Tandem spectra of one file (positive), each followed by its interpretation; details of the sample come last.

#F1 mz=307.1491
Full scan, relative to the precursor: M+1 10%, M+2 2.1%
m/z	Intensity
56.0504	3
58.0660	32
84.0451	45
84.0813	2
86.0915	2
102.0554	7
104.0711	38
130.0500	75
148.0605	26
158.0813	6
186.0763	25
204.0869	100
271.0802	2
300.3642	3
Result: By mass alone: 130.0500 C5H8NO3+, 104.0711 C4H10NO2+, 102.0554 C4H8NO2+, 84.0451 C4H6NO+, 58.0660 C3H8N+. Formula: undetermined. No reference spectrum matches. RT = 10.3 min

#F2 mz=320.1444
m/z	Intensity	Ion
68.0504	2	C4H6N+
69.0345	1	C4H5O+
70.0660	12	C4H8N+
71.0501	3	C4H7O+
79.0505	1
98.0608	2	C5H8NO+
112.0876	1	C5H10N3+
144.0661	1	C6H10NO3+ (loss of C6H12N2O4)
159.0775	1	C6H11N2O3+ (loss of C6H11NO4)
180.0874	1	C6H14NO5+ (loss of C6H8N2O2)
274.1392	1	C11H20N3O5+ (loss of CH2O2)
300.3642	2
302.1350	2	C12H20N3O6+ (loss of H2O)
320.1453	100	C12H22N3O7+ (precursor)
Result: Likely formula C12H21N3O7 ([M+H]+, ion C12H22N3O7+). Class: Carboxylic acids and derivatives. The spectrum may be mixed. RT = 10.5 min

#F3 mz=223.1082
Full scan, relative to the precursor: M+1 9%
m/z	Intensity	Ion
55.0552	24	C4H7+ (loss of C7H8N2O3)
59.0502	5	C3H7O+ (loss of C8H8N2O2)
75.8952	1
75.9413	1
76.0919	1
77.9405	1
78.0347	3	C5H4N+ (loss of C6H11NO3)
80.0504	4	C5H6N+ (loss of C6H9NO3)
83.0497	6	C5H7O+ (loss of C6H8N2O2)
96.0451	1
101.0602	32	C5H9O2+ (loss of C6H6N2O)
106.0290	4	C6H4NO+ (loss of C5H11NO2)
123.0556	53	C6H7N2O+ (loss of C5H8O2)
223.1079	100	C11H15N2O3+ (precursor)
Result: Tentatively 5-(3-carbamoylpyridin-1-ium-1-yl)pentanoic acid, NC(=O)c1ccc[n+](CCCCC(=O)O)c1 (C11H15N2O3, [M]+). RT = 10.9 min.
Structure candidates for C11H15N2O3 [M]+, most likely first: 52% 5-(3-carbamoylpyridin-1-ium-1-yl)pentanoic acid, NC(=O)c1ccc[n+](CCCCC(=O)O)c1; 12% 5-(4-carbamoylpyridin-1-ium-1-yl)pentanoic acid, NC(=O)c1cc[n+](CCCCC(=O)O)cc1; 36% none of these

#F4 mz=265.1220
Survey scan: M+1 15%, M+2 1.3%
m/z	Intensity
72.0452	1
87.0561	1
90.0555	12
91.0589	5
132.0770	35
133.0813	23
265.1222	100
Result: Tentative composition C9H18N3O6+. The selected precursor is its M+1 isotope peak. RT = 11.2 min

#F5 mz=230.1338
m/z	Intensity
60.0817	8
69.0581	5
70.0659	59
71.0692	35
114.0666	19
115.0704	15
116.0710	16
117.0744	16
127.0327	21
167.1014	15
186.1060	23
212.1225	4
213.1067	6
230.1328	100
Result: Composition C9H17N4O3+; not identified further. The selected precursor is its M+1 isotope peak. The spectrum may be mixed. RT = 11.3 min

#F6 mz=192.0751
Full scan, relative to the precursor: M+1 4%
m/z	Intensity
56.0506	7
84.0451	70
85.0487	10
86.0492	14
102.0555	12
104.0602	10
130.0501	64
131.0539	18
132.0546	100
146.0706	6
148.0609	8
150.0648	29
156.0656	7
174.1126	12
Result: Precursor loses C2H2O to 150.0648, C2H4O2 to 132.0546. By mass alone: 130.0501 C5H8NO3+, 102.0555 C4H8NO2+, 84.0451 C4H6NO+. Formula: undetermined. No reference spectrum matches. RT = 11.4 min

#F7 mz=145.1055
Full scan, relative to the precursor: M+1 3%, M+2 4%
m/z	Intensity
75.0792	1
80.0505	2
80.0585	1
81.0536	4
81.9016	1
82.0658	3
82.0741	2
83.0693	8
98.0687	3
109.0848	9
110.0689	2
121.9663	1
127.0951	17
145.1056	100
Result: Precursor loses H2O to 127.0951, 2 H2O to 109.0848. Formula: undetermined. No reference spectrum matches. RT = 11.6 min

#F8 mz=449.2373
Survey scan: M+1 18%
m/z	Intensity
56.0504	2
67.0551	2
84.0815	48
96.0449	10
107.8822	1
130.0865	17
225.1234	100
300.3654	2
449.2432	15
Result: The ion at 225.1234 would be the monomer if this is a proton-bound dimer. By mass alone: 96.0449 C5H6NO+, 84.0815 C5H10N+. Formula: undetermined. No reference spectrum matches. RT = 11.6 min

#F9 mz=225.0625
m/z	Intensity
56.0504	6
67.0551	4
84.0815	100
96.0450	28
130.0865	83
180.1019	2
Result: By mass alone: 96.0450 C5H6NO+, 84.0815 C5H10N+, 56.0504 C3H6N+. Candidate ion formulas, none certain: C6H14N2O5P+ 0.20. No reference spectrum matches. The spectrum may be mixed. RT = 11.6 min

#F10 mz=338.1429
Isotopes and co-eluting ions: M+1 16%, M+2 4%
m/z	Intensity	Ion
67.0550	6	C5H7+
68.0504	3
69.0342	4
81.0341	4
95.0497	7	C6H7O+
96.0453	3
97.0292	5	C5H5O2+
98.0607	2
112.0398	2
188.0922	2
284.1125	6	C13H18NO6+ (loss of 3 H2O)
302.1235	27	C13H20NO7+ (loss of 2 H2O)
320.1341	100	C13H22NO8+ (loss of H2O)
338.1446	98	C13H24NO9+ (precursor)
Result: Likely formula C13H23NO9 ([M+H]+, ion C13H24NO9+). Class: Organooxygen compounds. RT = 11.9 min.
Structure candidates for C13H23NO9 [M+H]+, most likely first: 9% O=CC(NC1C=C(CO)C(O)C(O)C1O)C(O)C(O)C(O)CO; 4% OCC1=CC(NC2C(O)C(O)COC2(O)CO)C(O)C(O)C1O; 4% OCC1=CC(NC2OC(CO)C(O)C(O)C2O)C(O)C(O)C1O (in silico); 3% OCC1=CC(NCC2OC(O)C(O)C(O)C2O)C(O)C(O)C1O (in silico); 80% none of these

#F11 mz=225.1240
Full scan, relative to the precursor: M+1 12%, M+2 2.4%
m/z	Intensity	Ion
56.0503	6	C3H6N+ (loss of C8H11NO3)
67.0551	4
84.0815	100	C5H10N+ (loss of C6H7NO3)
86.0974	1
96.0450	28	C5H6NO+ (loss of C6H11NO2)
130.0864	71	C6H12NO2+ (loss of C5H5NO)
180.1023	2
225.1234	71	C11H17N2O3+ (precursor)
Result: Composition C11H17N2O3+; not identified further. Class: Carboxylic acids and derivatives. RT = 12.0 min.
Structure candidates, most likely first: 30% 2-amino-6-(3-hydroxypyridin-1-ium-1-yl)hexanoic acid, NC(CCCC[n+]1cccc(O)c1)C(=O)O as [M]+; 4% NC(CCCCn1ccc(=O)cc1)C(=O)O as [M+H]+ (in silico); 66% none of these

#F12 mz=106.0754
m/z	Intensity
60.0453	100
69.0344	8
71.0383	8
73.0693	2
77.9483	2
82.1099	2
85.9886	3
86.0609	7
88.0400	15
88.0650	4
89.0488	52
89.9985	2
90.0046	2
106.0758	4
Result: Precursor loses NH3 to 89.0488. By mass alone: 60.0453 C2H6NO+. Formula: undetermined. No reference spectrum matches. The spectrum may be mixed. RT = 12.0 min

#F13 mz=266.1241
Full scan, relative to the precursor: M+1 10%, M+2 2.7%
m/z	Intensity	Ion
69.0343	8	C4H5O+ (loss of C6H15NO6)
70.0659	27	C4H8N+ (loss of C6H12O7)
86.0609	6	C4H8NO+ (loss of C6H12O6)
87.0447	18	C4H7O2+ (loss of C6H13NO5)
97.0290	3
98.0605	31	C5H8NO+ (loss of C5H12O6)
116.0709	100	C5H10NO2+ (loss of C5H10O5)
132.0769	2
171.1495	6
182.0811	8	C9H12NO3+ (loss of CH8O4)
194.0818	3
230.1025	13	C10H16NO5+ (loss of 2 H2O)
248.1129	96	C10H18NO6+ (loss of H2O)
266.1240	93	C10H20NO7+ (precursor)
Result: [M+H]+ of C10H19NO7; a weak lead is 1-[(3-carboxypropyl)amino]-1-deoxy-fructofuranose, O=C(O)CCCNCC1(O)OC(CO)C(O)C1O or something close to it. Class: Carboxylic acids and derivatives. RT = 12.1 min.
Structure candidates for C10H19NO7 [M+H]+, most likely first: 37% 1-[(3-carboxypropyl)amino]-1-deoxy-fructofuranose, O=C(O)CCCNCC1(O)OC(CO)C(O)C1O; 3% O=C(O)CCCNCC1(O)OCC(O)C(O)C1O; 60% none of these

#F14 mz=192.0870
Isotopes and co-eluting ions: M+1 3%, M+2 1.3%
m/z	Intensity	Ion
60.0453	13	C2H6NO+ (loss of C5H8O4)
65.0395	12	C5H5+ (loss of C2H9NO5)
88.0399	7	C3H6NO2+ (loss of C4H8O3)
93.0340	9	C6H5O+ (loss of CH9NO4)
110.0605	8	C6H8NO+ (loss of CH6O4)
111.0445	60	C6H7O2+ (loss of CH7NO3)
112.0397	77	C5H6NO2+ (loss of C2H8O3)
138.0550	12	C7H8NO2+ (loss of 3 H2O)
139.0391	14	C7H7O3+ (loss of 2 H2O + NH3)
146.0271	30
156.0656	29	C7H10NO3+ (loss of 2 H2O)
157.0500	8	C7H9O4+ (loss of H2O + NH3)
174.0762	27	C7H12NO4+ (loss of H2O)
192.0867	100	C7H14NO5+ (precursor)
Result: Likely formula C7H13NO5 ([M+H]+, ion C7H14NO5+). RT = 12.5 min.
Structure candidates for C7H13NO5 [M+H]+, most likely first: 6% 1,3,4,5-tetrahydroxycyclohexane-1-carboxamide, NC(=O)C1(O)CC(O)C(O)C(O)C1; 4% 3-amino-1,4,5-trihydroxycyclohexane-1-carboxylic acid, NC1CC(O)(C(=O)O)CC(O)C1O (in silico); 90% none of these

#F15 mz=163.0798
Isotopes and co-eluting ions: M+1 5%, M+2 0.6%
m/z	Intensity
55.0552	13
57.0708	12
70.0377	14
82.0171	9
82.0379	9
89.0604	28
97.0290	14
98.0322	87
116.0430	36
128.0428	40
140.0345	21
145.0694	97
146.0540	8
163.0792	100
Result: Composition C6H12NO4+; not identified further. The selected precursor is its M+1 isotope peak. RT = 12.8 min

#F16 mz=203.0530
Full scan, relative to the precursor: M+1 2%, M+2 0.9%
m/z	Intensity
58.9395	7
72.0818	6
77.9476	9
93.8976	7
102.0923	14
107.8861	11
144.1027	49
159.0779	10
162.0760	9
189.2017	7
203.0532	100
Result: Formula: undetermined. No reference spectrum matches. RT = 13.5 min

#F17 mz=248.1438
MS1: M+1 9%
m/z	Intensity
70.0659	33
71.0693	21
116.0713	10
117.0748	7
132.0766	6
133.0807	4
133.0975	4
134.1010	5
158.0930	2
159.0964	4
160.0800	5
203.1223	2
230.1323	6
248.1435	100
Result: Likely formula C9H18N4O4 ([M+H]+, ion C9H19N4O4+). Class: Carboxylic acids and derivatives. The selected precursor is its M+1 isotope peak. RT = 13.5 min

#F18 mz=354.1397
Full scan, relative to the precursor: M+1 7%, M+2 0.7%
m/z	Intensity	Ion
68.0504	3
69.0344	5	C4H5O+
96.0451	3
97.0294	5	C5H5O2+
103.0759	10	C5H11O2+
111.0447	4
112.0399	5	C5H6NO2+
204.0870	4
216.0874	5	C9H14NO5+ (loss of C4H10O5)
282.0977	3
300.1074	8	C13H18NO7+ (loss of 3 H2O)
318.1188	23	C13H20NO8+ (loss of 2 H2O)
336.1292	100	C13H22NO9+ (loss of H2O)
354.1396	79	C13H24NO10+ (precursor)
Result: Tentative composition C13H24NO10+. RT = 13.7 min

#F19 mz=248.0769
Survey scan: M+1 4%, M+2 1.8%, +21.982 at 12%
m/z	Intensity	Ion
56.0504	16	C3H6N+ (loss of C6H8O7)
73.0293	16	C3H5O2+ (loss of C6H9NO5)
84.0451	90	C4H6NO+ (loss of C5H8O6)
101.0240	33	C4H5O3+ (loss of C5H9NO4)
102.0555	48	C4H8NO2+ (loss of C5H6O5)
130.0503	100	C5H8NO3+ (loss of C4H6O4)
138.0551	43	C7H8NO2+ (loss of C2H6O5)
148.0607	43	C5H10NO4+ (loss of C4H4O3)
166.0501	35	C8H8NO3+ (loss of CH6O4)
184.0607	41	C8H10NO4+ (loss of CH2O2 + H2O)
202.0707	20	C8H12NO5+ (loss of CH2O2)
212.0560	31	C9H10NO5+ (loss of 2 H2O)
230.0661	43	C9H12NO6+ (loss of H2O)
248.0761	15	C9H14NO7+ (precursor)
Result: Tentatively N(2)-Succinylglutamate, O=C(O)CCC(=O)NC(CCC(=O)O)C(=O)O (C9H13NO7, [M+H]+). Class: Carboxylic acids and derivatives. RT = 14.7 min.
Structure candidates for C9H13NO7 [M+H]+, most likely first: 63% N(2)-Succinylglutamate, O=C(O)CCC(=O)NC(CCC(=O)O)C(=O)O; 37% none of these

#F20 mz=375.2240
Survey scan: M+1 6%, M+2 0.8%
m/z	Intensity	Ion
58.0661	11	C3H8N+
59.0738	3
60.0817	2	C3H10N+
82.0659	3	C5H8N+
84.0815	6	C5H10N+
85.0530	1
100.0763	17	C5H10NO+
117.1027	13	C5H13N2O+
127.0870	1	C6H11N2O+
169.0974	5	C8H13N2O2+
187.1075	1	C8H15N2O3+ (loss of C8H16N2O3)
228.1708	5	C11H22N3O2+ (loss of C5H9NO4)
246.1811	2	C11H24N3O3+ (loss of C5H7NO3)
375.2243	100	C16H31N4O6+ (precursor)
Result: Tentative composition C16H31N4O6+. RT = 15.3 min

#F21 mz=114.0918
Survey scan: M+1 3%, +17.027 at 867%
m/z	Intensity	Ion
55.0551	9	C4H7+ (loss of C2H5NO)
60.0453	8	C2H6NO+ (loss of C4H6)
69.0706	1
72.0452	16	C3H6NO+ (loss of C3H6)
72.0816	22	C4H10N+ (loss of C2H2O)
79.1132	1
114.0918	100	C6H12NO+ (precursor)
Result: Likely formula C6H11NO ([M+H]+, ion C6H12NO+). RT = 15.5 min.
Structure candidates, most likely first: 6% N-acetylpyrrolidine, CC(=O)N1CCCC1 as [M+H]+; 4% N-(4-hydroxybutyl)acetamide, CC(=O)NCCCCO as [M+H-H2O]+; 90% none of these

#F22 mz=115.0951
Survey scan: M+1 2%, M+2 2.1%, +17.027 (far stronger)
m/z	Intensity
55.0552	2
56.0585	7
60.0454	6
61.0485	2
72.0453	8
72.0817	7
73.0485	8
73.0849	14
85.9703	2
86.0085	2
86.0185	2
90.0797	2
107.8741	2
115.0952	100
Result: Composition C6H12NO+; not identified further. The selected precursor is its M+1 isotope peak. RT = 15.6 min

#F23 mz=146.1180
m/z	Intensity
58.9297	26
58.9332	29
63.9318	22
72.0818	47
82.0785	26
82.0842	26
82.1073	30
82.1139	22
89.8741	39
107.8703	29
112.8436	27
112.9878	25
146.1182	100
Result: Tentative composition C7H16NO2+. Much of the strong signal is not assigned to this ion. The spectrum may be mixed. RT = 16.7 min

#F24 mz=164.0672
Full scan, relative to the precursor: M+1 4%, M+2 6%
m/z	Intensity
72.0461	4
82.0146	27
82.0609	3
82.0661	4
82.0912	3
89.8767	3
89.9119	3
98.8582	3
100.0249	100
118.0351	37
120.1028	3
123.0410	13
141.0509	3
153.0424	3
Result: Reads as magnesium adduct ion (MgC6H10N3O+). RT = 18.2 min

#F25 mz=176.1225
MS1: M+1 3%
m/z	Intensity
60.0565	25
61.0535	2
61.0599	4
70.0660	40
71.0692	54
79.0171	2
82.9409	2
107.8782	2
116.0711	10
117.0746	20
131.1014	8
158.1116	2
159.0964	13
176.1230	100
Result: Precursor loses NH3 to 159.0964, CH3NO to 131.1014. By mass alone: 70.0660 C4H8N+. Formula: undetermined. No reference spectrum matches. RT = 20.3 min

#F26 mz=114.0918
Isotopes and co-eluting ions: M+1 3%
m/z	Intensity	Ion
67.0638	1
68.0503	2	C4H6N+ (loss of C2H6O)
69.0707	6	C5H9+ (loss of CH3NO)
69.9808	1
75.8996	2
77.9457	1
79.0550	10	C6H7+ (loss of H2O + NH3)
79.0803	1
79.1067	1
95.0197	2
96.0644	1
96.0814	6	C6H10N+ (loss of H2O)
97.0674	6
114.0918	100	C6H12NO+ (precursor)
Result: Tentative composition C6H12NO+. Possibly formed in the source. RT = 20.7 min

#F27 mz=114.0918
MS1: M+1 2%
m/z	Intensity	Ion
58.9341	1
66.9198	1
66.9242	1
66.9964	1
68.0500	1	C4H6N+ (loss of C2H6O)
69.0706	7	C5H9+ (loss of CH3NO)
77.9398	1
79.0552	6	C6H7+ (loss of H2O + NH3)
79.0619	1
96.0815	6	C6H10N+ (loss of H2O)
97.0675	1
114.0918	100	C6H12NO+ (precursor)
Result: Likely formula C6H11NO ([M+H]+, ion C6H12NO+). RT = 22.0 min.
Structure candidates for C6H11NO [M+H]+, most likely first: 35% Caprolactam, OC1=NCCCCC1; 65% none of these

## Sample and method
Species: Homo sapiens
Mass spectrometer: Thermo Q Exactive HF hybrid Orbitrap
This injection: clinical group: peanut allergic; material: feces; time: infancy; allergic infant: Allergic infant; chromatography: HILIC; SeQuant ZIC-pHILIC (150 x 2.1 mm,5um)
Dataset: Stool global metabolite levels in peanut allergy (Part 2)
